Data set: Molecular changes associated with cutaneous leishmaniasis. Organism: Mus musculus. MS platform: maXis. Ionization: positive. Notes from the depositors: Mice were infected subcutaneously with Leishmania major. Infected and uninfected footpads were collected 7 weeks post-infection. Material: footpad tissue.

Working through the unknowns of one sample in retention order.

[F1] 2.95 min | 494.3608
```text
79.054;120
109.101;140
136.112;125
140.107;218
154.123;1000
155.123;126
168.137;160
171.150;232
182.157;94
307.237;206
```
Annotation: No formula scored well. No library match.

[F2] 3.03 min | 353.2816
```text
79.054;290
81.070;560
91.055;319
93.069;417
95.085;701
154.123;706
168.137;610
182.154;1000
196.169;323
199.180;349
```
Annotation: Ranked ion formulas (unconfirmed): C20H37N2O3+ 0.62. Top candidate: [M+H]+ of C20H36N2O3. Assuming C20H37N2O3+: peaks explained: 199.180 C11H23N2O+, 196.169 C12H22NO+, 182.154 C11H20NO+, 168.137 C10H18NO+, 154.123 C9H16NO+, 95.085 C7H11+, 93.069 C7H9+, 91.055 C7H7+, 81.070 C6H9+, 79.054 C6H7+. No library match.

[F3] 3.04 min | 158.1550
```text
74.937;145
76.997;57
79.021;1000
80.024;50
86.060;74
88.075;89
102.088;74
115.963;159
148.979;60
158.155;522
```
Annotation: The ion is C9H20NO+. A better scan would help confirm this. Much of the strong signal is not assigned to this ion.

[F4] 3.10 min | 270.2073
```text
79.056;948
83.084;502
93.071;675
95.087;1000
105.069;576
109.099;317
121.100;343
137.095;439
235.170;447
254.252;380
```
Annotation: The ion is C15H28NO3+. Much of the strong signal is not assigned to this ion.

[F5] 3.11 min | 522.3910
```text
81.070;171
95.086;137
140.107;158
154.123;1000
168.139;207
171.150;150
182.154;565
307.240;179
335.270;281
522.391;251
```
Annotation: Ranked ion formulas (unconfirmed): C29H52N3O5+ 0.47. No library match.

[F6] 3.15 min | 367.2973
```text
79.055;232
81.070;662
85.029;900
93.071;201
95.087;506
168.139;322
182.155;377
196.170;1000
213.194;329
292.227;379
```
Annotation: Small ions: 95.087 C7H11+, 93.071 C7H9+, 85.029 C4H5O2+, 81.070 C6H9+, 79.055 C6H7+. Ranked ion formulas (unconfirmed): C21H39N2O3+ 0.48. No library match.

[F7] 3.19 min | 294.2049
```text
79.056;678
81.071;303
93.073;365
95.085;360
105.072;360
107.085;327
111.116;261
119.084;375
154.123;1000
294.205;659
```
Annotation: The ion is C15H29NNaO3+. This ion alone may not settle the call.

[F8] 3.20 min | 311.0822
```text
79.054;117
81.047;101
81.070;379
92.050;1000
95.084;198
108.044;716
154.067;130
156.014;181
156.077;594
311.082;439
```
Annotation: Likely Sulfadimethoxine, COc1cc(NS(=O)(=O)c2ccc(N)cc2)nc(OC)n1 (C12H14N4O4S, [M+H]+). Class: Benzene and substituted derivatives. Estimated probability 0.81.
Candidates for C12H14N4O4S [M+H]+, with the chance of each: 0.81 Sulfadimethoxine, COc1cc(NS(=O)(=O)c2ccc(N)cc2)nc(OC)n1 | 0.09 sulphamoprine, COc1cc(OC)nc(NS(=O)(=O)c2ccc(N)cc2)n1 | 0.10 something else
Peak assignments: 79.054 C6H7+ | 81.070 C6H9+ | 92.050 C6H6N+ (*c1ccc(N)cc1) | 108.044 C6H6NO+ | 154.067 C11H8N+ | 156.077 C6H10N3O2+ (*Nc1cc(OC)nc(OC)n1) | 311.082 C12H15N4O4S+ (precursor)
